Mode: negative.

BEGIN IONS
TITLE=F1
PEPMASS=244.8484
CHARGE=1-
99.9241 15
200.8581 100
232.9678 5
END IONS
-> Reads as inorganic or metal-containing ion. A better scan would help confirm this. RT 341 s. Collision energy 21.5.

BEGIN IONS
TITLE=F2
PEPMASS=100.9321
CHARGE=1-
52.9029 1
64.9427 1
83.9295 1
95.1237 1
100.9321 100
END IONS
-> Reads as inorganic or metal-containing ion. RT 342 s. Collision energy 21.5.

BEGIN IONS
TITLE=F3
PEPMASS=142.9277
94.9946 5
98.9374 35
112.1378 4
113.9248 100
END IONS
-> Reads as inorganic or metal-containing ion. RT 342 s. Collision energy 21.5.

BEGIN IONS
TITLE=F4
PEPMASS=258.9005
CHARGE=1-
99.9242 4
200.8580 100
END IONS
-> Reads as inorganic or metal-containing ion. A better scan would help confirm this. RT 342 s. Collision energy 21.5.

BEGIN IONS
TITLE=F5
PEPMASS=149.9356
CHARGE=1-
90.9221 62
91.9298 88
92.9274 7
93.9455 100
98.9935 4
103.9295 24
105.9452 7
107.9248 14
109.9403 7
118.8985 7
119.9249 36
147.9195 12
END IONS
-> Reads as inorganic or metal-containing ion. RT 342 s. Collision energy 21.5.

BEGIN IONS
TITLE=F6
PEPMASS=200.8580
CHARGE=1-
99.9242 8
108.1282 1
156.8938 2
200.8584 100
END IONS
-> Reads as inorganic or metal-containing ion. A better scan would help confirm this. RT 343 s. Collision energy 21.5.

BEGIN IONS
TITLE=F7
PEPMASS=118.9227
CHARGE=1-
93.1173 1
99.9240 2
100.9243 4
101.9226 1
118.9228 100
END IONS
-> Reads as inorganic or metal-containing ion. RT 344 s. Collision energy 21.5.

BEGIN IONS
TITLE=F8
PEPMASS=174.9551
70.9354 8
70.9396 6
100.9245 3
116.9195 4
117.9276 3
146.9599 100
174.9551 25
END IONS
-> Reads as inorganic or metal-containing ion. RT 344 s. Collision energy 21.5.

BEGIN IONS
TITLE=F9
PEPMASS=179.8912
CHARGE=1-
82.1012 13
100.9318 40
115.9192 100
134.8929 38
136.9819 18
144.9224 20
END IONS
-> Reads as inorganic or metal-containing ion. RT 345 s. Collision energy 21.5.

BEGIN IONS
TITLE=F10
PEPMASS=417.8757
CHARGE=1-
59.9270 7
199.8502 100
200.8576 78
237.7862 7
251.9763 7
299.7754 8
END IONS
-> Reads as inorganic or metal-containing ion. RT 345 s. Collision energy 21.5.

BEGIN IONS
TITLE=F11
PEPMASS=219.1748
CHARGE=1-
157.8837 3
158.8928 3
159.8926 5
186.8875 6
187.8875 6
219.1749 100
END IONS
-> Reads as inorganic or metal-containing ion. RT 345 s. Collision energy 21.5.

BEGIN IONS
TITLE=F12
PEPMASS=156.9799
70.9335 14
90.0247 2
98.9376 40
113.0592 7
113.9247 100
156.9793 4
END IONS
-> Reads as inorganic or metal-containing ion. RT 346 s. Collision energy 21.5.

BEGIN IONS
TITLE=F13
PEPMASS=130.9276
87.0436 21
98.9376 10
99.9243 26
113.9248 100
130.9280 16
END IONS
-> Reads as inorganic or metal-containing ion. RT 347 s. Collision energy 21.5.

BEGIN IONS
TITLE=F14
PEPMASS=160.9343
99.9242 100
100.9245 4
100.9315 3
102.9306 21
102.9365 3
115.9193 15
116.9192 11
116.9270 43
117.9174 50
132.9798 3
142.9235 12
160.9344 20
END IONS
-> Reads as inorganic or metal-containing ion. The spectrum may be mixed. RT 348 s. Collision energy 21.5.

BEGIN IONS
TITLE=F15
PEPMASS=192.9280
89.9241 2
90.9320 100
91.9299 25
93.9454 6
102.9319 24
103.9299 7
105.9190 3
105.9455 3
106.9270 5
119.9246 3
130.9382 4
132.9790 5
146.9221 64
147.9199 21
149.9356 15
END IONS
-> Reads as inorganic or metal-containing ion. RT 348 s. Collision energy 21.5.

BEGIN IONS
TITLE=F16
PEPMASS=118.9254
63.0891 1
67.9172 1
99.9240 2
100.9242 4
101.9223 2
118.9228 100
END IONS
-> Reads as inorganic or metal-containing ion. RT 348 s. Collision energy 21.5.

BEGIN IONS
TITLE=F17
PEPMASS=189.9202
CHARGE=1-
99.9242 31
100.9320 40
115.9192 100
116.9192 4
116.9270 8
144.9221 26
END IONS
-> Reads as inorganic or metal-containing ion. RT 349 s. Collision energy 21.5.

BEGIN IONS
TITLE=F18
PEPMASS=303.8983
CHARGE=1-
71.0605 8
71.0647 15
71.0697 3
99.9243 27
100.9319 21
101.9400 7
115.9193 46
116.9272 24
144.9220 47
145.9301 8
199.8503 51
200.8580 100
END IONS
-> Reads as inorganic or metal-containing ion. RT 350 s. Collision energy 21.5.

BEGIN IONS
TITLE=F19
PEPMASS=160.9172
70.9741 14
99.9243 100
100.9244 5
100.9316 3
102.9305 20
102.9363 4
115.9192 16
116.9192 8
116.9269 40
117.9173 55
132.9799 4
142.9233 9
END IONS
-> Reads as inorganic or metal-containing ion. The spectrum may be mixed. RT 350 s. Collision energy 21.5.

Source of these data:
Source: Solanum lycopersicum
Instrument: Thermo Q Exactive Plus Orbitrap
Material: roots
Extract: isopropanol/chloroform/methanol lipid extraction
Strain: Moneymaker
Treatment: control (no waterlogging)
Method: C30 reversed phase, negative mode
This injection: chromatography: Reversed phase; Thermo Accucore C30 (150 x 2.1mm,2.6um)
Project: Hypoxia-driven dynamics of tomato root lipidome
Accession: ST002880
